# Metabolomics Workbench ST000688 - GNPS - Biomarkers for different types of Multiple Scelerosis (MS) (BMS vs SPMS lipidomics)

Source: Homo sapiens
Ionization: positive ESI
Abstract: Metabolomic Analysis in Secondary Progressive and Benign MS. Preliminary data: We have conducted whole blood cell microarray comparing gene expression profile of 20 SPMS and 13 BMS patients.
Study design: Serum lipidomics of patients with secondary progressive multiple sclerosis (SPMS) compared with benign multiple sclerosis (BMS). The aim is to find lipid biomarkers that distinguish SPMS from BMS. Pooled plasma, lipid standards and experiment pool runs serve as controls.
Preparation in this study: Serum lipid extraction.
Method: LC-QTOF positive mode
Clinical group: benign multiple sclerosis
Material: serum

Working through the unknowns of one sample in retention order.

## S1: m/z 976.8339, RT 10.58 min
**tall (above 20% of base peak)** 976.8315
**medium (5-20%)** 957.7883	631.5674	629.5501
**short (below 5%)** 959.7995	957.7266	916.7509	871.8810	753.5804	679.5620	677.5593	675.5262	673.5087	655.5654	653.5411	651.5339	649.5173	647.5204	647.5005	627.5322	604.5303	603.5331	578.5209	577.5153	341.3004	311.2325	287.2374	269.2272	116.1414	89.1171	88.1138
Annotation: The ion is C63H110NO6+. Likely class: Glycerolipids. Confidence 0.97.
Peaks: 269.2272 = C20H29+; 287.2374 = C20H31O+; 577.5153 = C37H69O4+; 603.5331 = C39H71O4+; 604.5303 = C38H70NO4+; 627.5322 = C41H71O4+; 629.5501 = C41H73O4+; 631.5674 = C41H75O4+; 647.5005 = C43H67O4+; 647.5204 = C40H71O6+; 649.5173 = C43H69O4+; 651.5339 = C43H71O4+; 655.5654 = C43H75O4+; 679.5620 = C45H75O4+; 959.7995 = C63H107O6+ (loss of NH3); 976.8315 = precursor

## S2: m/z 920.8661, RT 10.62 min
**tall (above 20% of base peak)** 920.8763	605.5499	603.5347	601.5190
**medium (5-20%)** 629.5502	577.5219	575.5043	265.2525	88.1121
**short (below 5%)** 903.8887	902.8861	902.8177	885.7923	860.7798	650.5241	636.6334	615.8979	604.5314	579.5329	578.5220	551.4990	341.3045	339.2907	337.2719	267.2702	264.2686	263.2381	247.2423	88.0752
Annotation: Best ion formula, uncertain: C58H114NO6+.

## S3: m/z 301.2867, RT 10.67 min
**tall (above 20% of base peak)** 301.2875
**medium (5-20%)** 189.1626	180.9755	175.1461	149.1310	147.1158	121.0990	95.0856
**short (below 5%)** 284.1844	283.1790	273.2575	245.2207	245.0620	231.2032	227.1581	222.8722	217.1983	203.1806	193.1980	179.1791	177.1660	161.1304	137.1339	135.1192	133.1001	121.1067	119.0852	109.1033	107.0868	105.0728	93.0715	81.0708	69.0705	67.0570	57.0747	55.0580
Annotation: Tentative formulas, best first: C22H37+ (score 0.19, explains 42%). By mass alone: 119.0852 C9H11+, 95.0856 C7H11+, 81.0708 C6H9+, 69.0705 C5H9+.

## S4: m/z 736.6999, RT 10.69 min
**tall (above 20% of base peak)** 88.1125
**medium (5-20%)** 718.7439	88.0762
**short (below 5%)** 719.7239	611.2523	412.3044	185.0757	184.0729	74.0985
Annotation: Tentative formulas, best first: C50H90NO2+ (score 0.61, explains 58%). By mass alone: 88.1125 C5H14N+, 88.0762 C4H10NO+.

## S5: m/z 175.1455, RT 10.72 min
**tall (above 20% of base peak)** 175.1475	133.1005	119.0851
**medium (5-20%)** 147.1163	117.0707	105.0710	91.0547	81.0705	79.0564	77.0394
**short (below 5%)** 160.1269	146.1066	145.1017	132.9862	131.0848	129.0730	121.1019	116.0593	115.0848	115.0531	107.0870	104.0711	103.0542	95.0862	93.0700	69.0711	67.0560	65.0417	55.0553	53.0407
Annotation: By mass alone: 104.0711 C4H10NO2+, 95.0862 C7H11+, 81.0705 C6H9+, 69.0711 C5H9+.

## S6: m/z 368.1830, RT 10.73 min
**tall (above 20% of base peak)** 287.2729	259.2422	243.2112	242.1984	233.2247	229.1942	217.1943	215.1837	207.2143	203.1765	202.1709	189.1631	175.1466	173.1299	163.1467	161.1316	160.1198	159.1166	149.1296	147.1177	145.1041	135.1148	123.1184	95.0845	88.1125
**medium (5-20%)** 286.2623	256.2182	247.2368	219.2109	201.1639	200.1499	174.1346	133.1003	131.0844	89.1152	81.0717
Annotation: Best ion formula, uncertain: C17H26N3O6+. This spectrum alone may not be enough to confirm it. Confidence 0.52.
Peaks: 88.1125 = C5H14N+; 95.0845 = C7H11+; 131.0844 = C10H11+; 133.1003 = C10H13+; 147.1177 = C11H15+; 159.1166 = C12H15+; 161.1316 = C12H17+; 163.1467 = C12H19+; 175.1466 = C13H19+; 189.1631 = C14H21+; 201.1639 = C15H21+; 217.1943 = C16H25+

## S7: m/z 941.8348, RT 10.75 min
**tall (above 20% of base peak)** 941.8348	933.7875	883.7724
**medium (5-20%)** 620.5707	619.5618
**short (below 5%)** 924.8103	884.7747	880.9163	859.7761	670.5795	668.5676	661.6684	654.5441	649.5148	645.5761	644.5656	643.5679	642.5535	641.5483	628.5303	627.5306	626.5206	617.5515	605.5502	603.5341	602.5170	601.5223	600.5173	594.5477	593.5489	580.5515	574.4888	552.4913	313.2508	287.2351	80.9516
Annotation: Best ion formula, uncertain: C60H110NO6+.

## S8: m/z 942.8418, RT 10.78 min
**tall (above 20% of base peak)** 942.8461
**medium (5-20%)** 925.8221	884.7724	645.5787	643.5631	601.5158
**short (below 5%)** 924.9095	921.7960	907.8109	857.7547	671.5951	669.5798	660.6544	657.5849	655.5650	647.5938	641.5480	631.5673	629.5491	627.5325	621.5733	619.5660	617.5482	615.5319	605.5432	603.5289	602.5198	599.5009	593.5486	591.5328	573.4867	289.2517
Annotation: The ion is C60H112NO6+. A better scan would help confirm this. Confidence 0.92.
Peaks: 289.2517 = C20H33O+; 573.4867 = C37H65O4+; 591.5328 = C38H71O4+; 593.5486 = C38H73O4+; 599.5009 = C39H67O4+; 601.5158 = C39H69O4+; 603.5289 = C39H71O4+; 605.5432 = C39H73O4+; 615.5319 = C40H71O4+; 617.5482 = C40H73O4+; 619.5660 = C40H75O4+; 627.5325 = C41H71O4+; 629.5491 = C41H73O4+; 631.5673 = C41H75O4+; 641.5480 = C42H73O4+; 643.5631 = C42H75O4+; 645.5787 = C42H77O4+; 647.5938 = C42H79O4+; 655.5650 = C43H75O4+; 657.5849 = C43H77O4+; 669.5798 = C44H77O4+; 671.5951 = C44H79O4+; 857.7547 = C55H101O6+ (loss of C5H11N); 884.7724 = C56H102NO6+ (loss of C4H10); 907.8109 = C60H107O5+ (loss of H2O + NH3); 925.8221 = C60H109O6+ (loss of NH3); 942.8461 = precursor

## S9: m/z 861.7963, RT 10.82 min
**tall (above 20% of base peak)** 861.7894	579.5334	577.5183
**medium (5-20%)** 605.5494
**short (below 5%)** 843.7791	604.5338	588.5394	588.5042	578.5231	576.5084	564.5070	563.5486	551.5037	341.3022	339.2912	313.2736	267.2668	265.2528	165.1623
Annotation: Best ion formula, uncertain: C55H105O6+.
Peaks: 551.5037 = C35H67O4+; 577.5183 = C37H69O4+; 579.5334 = C37H71O4+; 605.5494 = C39H73O4+; 843.7791 = C55H103O5+ (loss of H2O); 861.7894 = precursor

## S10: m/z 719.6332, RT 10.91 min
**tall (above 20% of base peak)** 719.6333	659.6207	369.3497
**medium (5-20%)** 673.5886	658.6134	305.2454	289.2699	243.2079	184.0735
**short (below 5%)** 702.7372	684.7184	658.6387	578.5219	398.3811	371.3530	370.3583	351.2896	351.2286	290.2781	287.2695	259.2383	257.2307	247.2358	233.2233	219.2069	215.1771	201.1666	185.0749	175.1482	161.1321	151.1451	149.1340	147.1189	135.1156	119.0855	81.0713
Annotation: Mass differences fit C2H6O to 673.5886. By mass alone: 161.1321 C12H17+.

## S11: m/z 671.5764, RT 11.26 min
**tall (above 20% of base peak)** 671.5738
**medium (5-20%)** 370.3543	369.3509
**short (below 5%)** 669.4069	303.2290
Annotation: Tentatively the lipid CE 18:2 (C45H76O2, [M+Na]+). Confidence 0.54.

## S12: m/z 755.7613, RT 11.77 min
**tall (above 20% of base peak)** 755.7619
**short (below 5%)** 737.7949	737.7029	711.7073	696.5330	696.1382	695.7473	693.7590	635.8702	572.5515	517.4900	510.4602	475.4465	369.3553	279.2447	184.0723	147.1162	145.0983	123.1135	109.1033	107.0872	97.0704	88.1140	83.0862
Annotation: By mass alone: 147.1162 C11H15+, 83.0862 C6H11+.

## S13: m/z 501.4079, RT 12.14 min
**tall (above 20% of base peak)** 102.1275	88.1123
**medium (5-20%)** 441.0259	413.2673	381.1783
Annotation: By mass alone: 102.1275 C6H16N+, 88.1123 C5H14N+.
